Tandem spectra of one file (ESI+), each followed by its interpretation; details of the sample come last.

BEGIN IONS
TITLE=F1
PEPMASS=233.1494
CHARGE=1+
74.061 100 C3H8NO+
74.931 3
76.929 10
84.045 5 C4H6NO+
86.097 36 C5H12N+
101.071 6 C4H9N2O+
110.047 3
116.071 4 C5H10NO2+
120.066 2
132.102 32 C6H14NO2+
140.070 2
142.123 3
154.086 3
154.978 18
169.134 3
172.096 3
172.952 11
172.988 27
187.144 25 C9H19N2O2+
188.966 2
190.963 12
214.981 8
215.139 7 C10H19N2O3+
233.150 13 C10H21N2O4+ precursor
END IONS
Likely formula C10H20N2O4 ([M+H]+, ion C10H21N2O4+). Likely class: Carboxylic acids and derivatives. Confidence 0.92. Observed at 3.2 min.
Possible structures for C10H20N2O4 [M+H]+ (probability): Threonylleucine, CC(C)CC(NC(=O)C(N)C(C)O)C(=O)O (0.30) | Thr-Ile, CCC(C)C(NC(=O)C(N)C(C)O)C(=O)O (0.10) | other (0.60)

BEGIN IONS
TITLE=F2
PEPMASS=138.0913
82.066 1 C5H8N+
83.044 1
86.004 1
91.055 1 C7H7+
92.050 1 C6H6N+
93.058 1
93.070 2 C7H9+
94.040 1
94.066 8 C6H8N+
95.038 1
95.044 3
95.049 1 C6H7O+
95.073 2
95.086 1 C7H11+
96.045 14 C5H6NO+
96.081 1 C6H10N+
108.017 3
110.035 2
110.061 2 C6H8NO+
110.097 1 C7H12N+
111.032 1
111.039 6
116.006 1
117.004 1
120.039 3
120.046 5
121.065 1 C8H9O+
124.040 4
138.091 100 C8H12NO+ precursor
END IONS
Likely formula C8H11NO ([M+H]+, ion C8H12NO+). Confidence 0.86. Observed at 3.2 min.

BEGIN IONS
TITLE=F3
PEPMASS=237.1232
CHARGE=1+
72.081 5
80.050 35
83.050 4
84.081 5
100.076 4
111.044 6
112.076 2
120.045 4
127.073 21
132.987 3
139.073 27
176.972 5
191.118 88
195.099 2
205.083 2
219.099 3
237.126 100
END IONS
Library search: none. Formula: undetermined. Precursor loses CH2O2 to 191.118. Fragments with one fitting formula: 111.044 C6H7O2+, 84.081 C5H10N+, 80.050 C5H6N+. Observed at 3.2 min.

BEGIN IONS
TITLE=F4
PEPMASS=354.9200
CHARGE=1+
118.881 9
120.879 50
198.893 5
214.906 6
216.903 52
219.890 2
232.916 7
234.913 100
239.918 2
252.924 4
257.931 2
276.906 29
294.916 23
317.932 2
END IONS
Reads as inorganic or metal-containing ion. Confidence 0.80. Observed at 3.2 min.

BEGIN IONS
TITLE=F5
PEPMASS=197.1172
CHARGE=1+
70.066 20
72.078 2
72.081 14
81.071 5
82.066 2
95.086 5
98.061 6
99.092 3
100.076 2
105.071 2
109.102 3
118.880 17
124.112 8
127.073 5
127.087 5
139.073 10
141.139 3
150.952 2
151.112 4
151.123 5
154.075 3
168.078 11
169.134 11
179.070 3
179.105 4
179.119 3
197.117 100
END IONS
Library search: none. Formula: undetermined. Precursor loses CH2O2 to 151.112. Fragments with one fitting formula: 151.123 C9H15N2+, 151.112 C10H15O+, 127.087 C6H11N2O+, 124.112 C8H14N+, 109.102 C8H13+, 95.086 C7H11+, 72.081 C4H10N+. Observed at 3.3 min.

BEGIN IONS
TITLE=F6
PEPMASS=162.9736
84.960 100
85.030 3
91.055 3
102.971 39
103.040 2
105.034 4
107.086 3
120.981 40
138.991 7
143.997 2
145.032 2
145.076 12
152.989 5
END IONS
Probably not a sample metabolite as such: calcium adduct ion, CaC3H7O3S+. Confidence 0.65. Observed at 3.3 min.

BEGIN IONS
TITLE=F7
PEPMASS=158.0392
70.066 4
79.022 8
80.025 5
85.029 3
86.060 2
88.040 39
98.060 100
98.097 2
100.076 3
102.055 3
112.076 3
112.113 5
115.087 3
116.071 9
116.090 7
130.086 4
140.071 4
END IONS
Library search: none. Formula: undetermined. Fragments with one fitting formula: 98.060 C5H8NO+. Observed at 3.3 min.

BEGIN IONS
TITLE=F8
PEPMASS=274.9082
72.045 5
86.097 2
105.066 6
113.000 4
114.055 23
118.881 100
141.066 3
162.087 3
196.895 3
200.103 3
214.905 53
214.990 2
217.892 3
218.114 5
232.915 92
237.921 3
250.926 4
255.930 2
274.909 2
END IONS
Reads as inorganic or metal-containing ion. Confidence 0.80. Observed at 3.3 min.

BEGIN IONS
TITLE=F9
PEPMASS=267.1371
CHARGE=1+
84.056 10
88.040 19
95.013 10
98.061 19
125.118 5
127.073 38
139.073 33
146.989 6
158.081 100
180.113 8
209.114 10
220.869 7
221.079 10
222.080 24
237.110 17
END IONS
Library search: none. Formula: undetermined. Precursor loses C2H7N to 222.080. Fragments with one fitting formula: 95.013 C5H3O2+, 88.040 C3H6NO2+. Observed at 3.3 min.

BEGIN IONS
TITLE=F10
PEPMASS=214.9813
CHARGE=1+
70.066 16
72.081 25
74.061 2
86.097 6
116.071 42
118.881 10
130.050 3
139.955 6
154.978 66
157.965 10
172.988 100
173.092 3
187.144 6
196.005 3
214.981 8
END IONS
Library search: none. Formula: undetermined. Observed at 3.4 min.

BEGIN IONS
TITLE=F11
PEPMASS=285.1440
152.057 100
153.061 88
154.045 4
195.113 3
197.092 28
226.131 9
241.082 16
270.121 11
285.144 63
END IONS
[M+H]+ of C13H20N2O5, probably Palythene, CC=CNC1=C(OC)C(=NCC(=O)O)CC(O)(CO)C1. Observed at 3.4 min.

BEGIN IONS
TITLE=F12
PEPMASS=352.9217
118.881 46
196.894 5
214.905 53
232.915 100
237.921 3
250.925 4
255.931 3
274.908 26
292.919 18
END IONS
Reads as inorganic or metal-containing ion. Confidence 0.80. Observed at 3.4 min.

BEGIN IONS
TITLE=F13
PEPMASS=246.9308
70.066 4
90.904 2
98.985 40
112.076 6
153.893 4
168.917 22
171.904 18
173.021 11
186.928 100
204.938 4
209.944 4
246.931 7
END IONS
Reads as inorganic or metal-containing ion. Confidence 0.80. Observed at 3.4 min.

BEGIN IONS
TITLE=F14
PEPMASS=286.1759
70.066 100 C4H8N+
72.081 12 C4H10N+
116.071 16 C5H10NO2+
118.087 3
141.102 28 C7H13N2O+
152.057 41
153.062 13
154.062 15 C6H8N3O2+
169.097 28 C8H13N2O2+
189.042 2
197.092 6 C9H13N2O3+
198.096 10
215.139 72 C10H19N2O3+
227.135 6
242.084 6
271.125 6
286.176 10 C13H24N3O4+ precursor
END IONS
Tentatively Ala-Pro-Val, CC(N)C(=O)N1CCCC1C(=O)NC(C(=O)O)C(C)C or a related isomer (C13H23N3O4, [M+H]+). Confidence 0.63. Observed at 3.4 min.
Possible structures for C13H23N3O4 [M+H]+ (probability): Ala-Pro-Val, CC(N)C(=O)N1CCCC1C(=O)NC(C(=O)O)C(C)C (0.63) | other (0.37)

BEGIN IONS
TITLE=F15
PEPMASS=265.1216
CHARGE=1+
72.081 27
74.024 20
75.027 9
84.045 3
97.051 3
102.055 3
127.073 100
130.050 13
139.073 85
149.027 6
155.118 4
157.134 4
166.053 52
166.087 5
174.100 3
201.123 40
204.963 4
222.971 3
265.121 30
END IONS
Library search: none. Formula: undetermined. Fragments with one fitting formula: 130.050 C5H8NO3+. Observed at 3.4 min.

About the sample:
Listed for the study as a whole: Fungi, Bacteria, Eukaryota
Preparation in this study: Sediment extracts analysed by UHPLC coupled to Q Exactive Orbitrap mass spectrometer.
Method: UHPLC Q Exactive Orbitrap
Material: ocean sediment
Title: Ocean Sediments
